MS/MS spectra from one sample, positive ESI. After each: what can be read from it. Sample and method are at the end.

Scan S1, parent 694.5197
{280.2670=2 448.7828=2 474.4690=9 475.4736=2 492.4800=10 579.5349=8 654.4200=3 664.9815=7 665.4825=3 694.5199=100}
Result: Ranked ion formulas (unconfirmed): C40H73NO6P+ (51% of fragment height). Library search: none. Elutes at 312 s.

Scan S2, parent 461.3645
{107.0862=2 [C8H11+] 149.0581=3 177.0555=6 [C10H9O3+] 179.0722=3 419.3538=11 [C27H47O3+ loss of C2H2O] 425.3470=6 443.3244=2 443.3524=12 [C29H47O3+ loss of H2O] 443.3842=8 461.3629=100 [C29H49O4+ (precursor)]}
Result: The ion is C29H49O4+. This scan alone may not settle the call. Elutes at 272 s.
Ranked candidates for C29H48O4 [M+H]+: Cc1c(C)c2c(c(C(=O)O)c1O)CCC(C)(CCCC(C)CCCC(C)CCCC(C)C)O2 25% | Cc1c(O)c(C)c(C(=O)O)c2c1CCC(C)(CCCC(C)CCCC(C)CCCC(C)C)O2 21% | Cc1c(O)c(C(=O)O)c(C)c2c1CCC(C)(CCCC(C)CCCC(C)CCCC(C)C)O2 (in silico) 4% | CCCCCCCCCCCCCCCCC1(C)CCc2c(c(C)c(C)c(O)c2C(=O)O)O1 3% | other 47%

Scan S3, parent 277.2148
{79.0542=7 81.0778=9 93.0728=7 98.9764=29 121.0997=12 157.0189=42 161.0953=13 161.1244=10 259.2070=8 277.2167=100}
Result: Fragments with one fitting formula: 79.0542 C6H7+. Formula: undetermined. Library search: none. Elutes at 76 s.

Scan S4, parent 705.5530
{163.1117=3 [C11H15O+] 179.1074=1 184.0730=40 [C5H15NO4P+] 185.0772=1 186.0771=1 219.1739=9 [C15H23O+] 632.3343=7 687.5427=1 688.3972=4 705.5565=100 [C38H78N2O7P+ (precursor)]}
Result: A weak lead: SM 33:1;O3, C38H77N2O7P, [M+H]+. Elutes at 317 s.

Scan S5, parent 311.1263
{112.8962=11 135.0801=9 [C9H11O+ loss of C5H8N2O5] 139.0400=8 [C7H7O3+ loss of C7H12N2O3] 176.8722=7 209.1165=100 [C12H17O3+ loss of C2H2N2O3] 237.1122=9 [C13H17O4+ loss of CH2N2O2] 251.1285=41 293.1693=9 293.2098=21 311.1238=91 [C14H19N2O6+ (precursor)]}
Result: Best ion formula, uncertain: C14H19N2O6+. This spectrum alone may not be enough to confirm it. Elutes at 32 s.

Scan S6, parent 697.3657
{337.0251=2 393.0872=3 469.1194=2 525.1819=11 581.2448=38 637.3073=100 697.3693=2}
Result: Ranked ion formulas (unconfirmed): C32H57O16+ (100% of fragment height). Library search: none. Elutes at 161 s.

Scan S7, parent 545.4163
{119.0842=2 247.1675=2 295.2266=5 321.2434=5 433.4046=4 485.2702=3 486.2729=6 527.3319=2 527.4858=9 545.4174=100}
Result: Formula: undetermined. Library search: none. Elutes at 191 s.

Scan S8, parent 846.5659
{184.0726=13 635.4742=3 661.4877=1 662.4683=1 663.4930=8 786.4833=1 787.4867=12 [C43H73NaO9P+ loss of C3H9N] 810.6011=1 828.5564=38 [C46H80NNaO8P+ loss of H2O] 846.5638=100 [C46H82NNaO9P+ (precursor)]}
Result: A weak lead: PC 38:5;O, C46H82NO9P, [M+Na]+. This ion alone may not settle the call. Elutes at 255 s.

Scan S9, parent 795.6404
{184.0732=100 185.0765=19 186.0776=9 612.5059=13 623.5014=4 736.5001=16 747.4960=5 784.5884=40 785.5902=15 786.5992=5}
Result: A weak lead: SM 41:4;O2, C46H87N2O6P, [M+H]+. Elutes at 398 s.

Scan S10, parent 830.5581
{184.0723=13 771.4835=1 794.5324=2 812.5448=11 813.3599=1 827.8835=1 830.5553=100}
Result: Mass differences fit H2O to 812.5448, 2 H2O to 794.5324. Formula: undetermined. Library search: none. Elutes at 187 s.

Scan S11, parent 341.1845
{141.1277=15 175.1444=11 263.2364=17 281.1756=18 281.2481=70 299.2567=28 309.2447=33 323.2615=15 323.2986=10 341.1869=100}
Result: Formula: undetermined. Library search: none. Elutes at 111 s.

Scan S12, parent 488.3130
{74.0992=1 119.0841=1 176.9923=4 [C3H7NaO5P+] 215.1259=1 294.3199=5 313.2711=1 427.2617=14 [C21H41NaO5P+ loss of C2H7NO] 445.2692=52 [C21H43NaO6P+ loss of C2H5N] 470.3984=1 488.3123=100 [C23H48NNaO6P+ (precursor)]}
Result: A weak lead: LPE O-18:1, C23H48NO6P, [M+Na]+. Elutes at 178 s.

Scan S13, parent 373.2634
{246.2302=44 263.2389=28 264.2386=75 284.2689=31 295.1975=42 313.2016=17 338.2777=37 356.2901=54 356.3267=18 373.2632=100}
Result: Formula: undetermined. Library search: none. Elutes at 137 s.

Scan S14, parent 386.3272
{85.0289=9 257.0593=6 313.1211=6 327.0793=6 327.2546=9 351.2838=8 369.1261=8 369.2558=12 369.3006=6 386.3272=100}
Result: Best ion formula, uncertain: C22H44NO4+. Elutes at 76 s.

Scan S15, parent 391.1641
{149.0225=14 [C8H5O3+] 167.0322=2 [C6H8NaO4+] 173.0954=3 [C12H13O+] 225.0542=2 [C14H9O3+ loss of C7H15N2NaO] 241.1190=1 269.0438=3 279.1594=2 287.0549=5 331.0453=16 391.1648=100 [C21H24N2NaO4+ (precursor)]}
Result: Best ion formula, uncertain: C21H24N2NaO4+. This ion alone may not settle the call. Elutes at 53 s.

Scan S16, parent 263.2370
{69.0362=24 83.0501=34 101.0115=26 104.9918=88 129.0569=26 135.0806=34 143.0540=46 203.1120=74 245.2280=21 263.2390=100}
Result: Fragments with one fitting formula: 83.0501 C5H7O+. Formula: undetermined. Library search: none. Elutes at 175 s.

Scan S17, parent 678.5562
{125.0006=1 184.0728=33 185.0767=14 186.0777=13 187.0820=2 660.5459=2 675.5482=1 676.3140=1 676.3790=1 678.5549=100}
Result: Ranked ion formulas (unconfirmed): C36H77N3O6P+ (80% of fragment height). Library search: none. Elutes at 314 s.

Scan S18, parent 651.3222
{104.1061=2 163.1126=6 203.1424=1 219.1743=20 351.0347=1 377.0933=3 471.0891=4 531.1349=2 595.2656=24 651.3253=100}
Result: Fragments with one fitting formula: 163.1126 C11H15O+, 104.1061 C5H14NO+. Formula: undetermined. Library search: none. Elutes at 123 s.

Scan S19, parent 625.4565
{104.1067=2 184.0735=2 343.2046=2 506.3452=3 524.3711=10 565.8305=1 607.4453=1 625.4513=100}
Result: Mass differences fit H2O to 607.4453. Fragments with one fitting formula: 104.1067 C5H14NO+. Ranked ion formulas (unconfirmed): C33H61N4O7+ (91% of fragment height). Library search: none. Elutes at 148 s.

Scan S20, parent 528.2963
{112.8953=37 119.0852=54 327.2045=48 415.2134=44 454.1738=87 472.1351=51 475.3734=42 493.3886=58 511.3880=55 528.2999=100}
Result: Fragments with one fitting formula: 119.0852 C9H11+. Formula: undetermined. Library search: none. Elutes at 47 s.

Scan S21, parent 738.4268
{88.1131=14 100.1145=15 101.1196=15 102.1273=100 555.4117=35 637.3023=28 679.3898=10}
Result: Fragments with one fitting formula: 102.1273 C6H16N+, 88.1131 C5H14N+. Formula: undetermined. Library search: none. Elutes at 210 s.

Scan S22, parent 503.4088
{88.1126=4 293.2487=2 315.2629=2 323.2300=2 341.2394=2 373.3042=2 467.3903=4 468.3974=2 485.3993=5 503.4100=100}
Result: Mass differences fit H2O to 485.3993. Fragments with one fitting formula: 88.1126 C5H14N+. Formula: undetermined. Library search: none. Elutes at 176 s.

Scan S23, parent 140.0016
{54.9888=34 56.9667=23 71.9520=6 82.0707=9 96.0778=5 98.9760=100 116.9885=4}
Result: Likely inorganic or metal-containing ion. Elutes at 268 s.

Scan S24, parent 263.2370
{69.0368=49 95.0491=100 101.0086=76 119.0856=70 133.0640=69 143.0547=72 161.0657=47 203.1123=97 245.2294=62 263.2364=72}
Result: Best ion formula, uncertain: C18H31O+. Elutes at 66 s.

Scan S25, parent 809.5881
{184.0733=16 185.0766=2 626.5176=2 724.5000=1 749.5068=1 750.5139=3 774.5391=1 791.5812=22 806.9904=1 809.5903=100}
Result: A weak lead: PC 38:5, C46H82NO8P, [M+H]+. The selected precursor is its M+1 isotope peak. Elutes at 300 s.

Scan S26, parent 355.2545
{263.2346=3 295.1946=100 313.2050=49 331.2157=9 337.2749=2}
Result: Mass differences fit C3H6 to 313.2050. Ranked ion formulas (unconfirmed): C18H35N4OS+ (81% of fragment height). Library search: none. Elutes at 135 s.

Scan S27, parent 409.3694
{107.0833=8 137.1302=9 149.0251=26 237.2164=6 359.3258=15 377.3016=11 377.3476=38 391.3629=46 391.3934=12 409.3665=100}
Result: Formula: undetermined. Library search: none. Elutes at 261 s.

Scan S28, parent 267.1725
{80.9733=3 98.9841=100 [H4O4P+ loss of C12H24] 99.0075=2 133.0667=2 150.0254=1 155.0451=29 155.0883=3 207.1163=2 211.1077=19 267.1714=32 [C12H28O4P+ (precursor)]}
Result: [M+H]+ of C12H27O4P, probably Tributyl phosphate, CCCCOP(=O)(OCCCC)OCCCC. This scan alone may not settle the call. Elutes at 68 s.
Ranked candidates for C12H27O4P [M+H]+: Tributyl phosphate, CCCCOP(=O)(OCCCC)OCCCC 70% | Triisobutyl phosphate, CC(C)COP(=O)(OCC(C)C)OCC(C)C 5% | other 25%

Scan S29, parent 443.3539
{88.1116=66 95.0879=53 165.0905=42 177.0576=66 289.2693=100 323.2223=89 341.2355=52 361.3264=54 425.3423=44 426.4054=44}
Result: Best ion formula, uncertain: C29H47O3+. Elutes at 271 s.

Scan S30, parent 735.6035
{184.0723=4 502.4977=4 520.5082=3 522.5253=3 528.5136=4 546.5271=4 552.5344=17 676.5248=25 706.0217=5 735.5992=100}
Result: Mass differences fit C3H9N to 676.5248. Ranked ion formulas (unconfirmed): C40H84N2O7P+ (74% of fragment height). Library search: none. Elutes at 365 s.

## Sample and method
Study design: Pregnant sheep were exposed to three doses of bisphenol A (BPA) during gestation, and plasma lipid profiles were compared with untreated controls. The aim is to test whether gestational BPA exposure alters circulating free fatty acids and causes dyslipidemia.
Run type: pooled QC
Study: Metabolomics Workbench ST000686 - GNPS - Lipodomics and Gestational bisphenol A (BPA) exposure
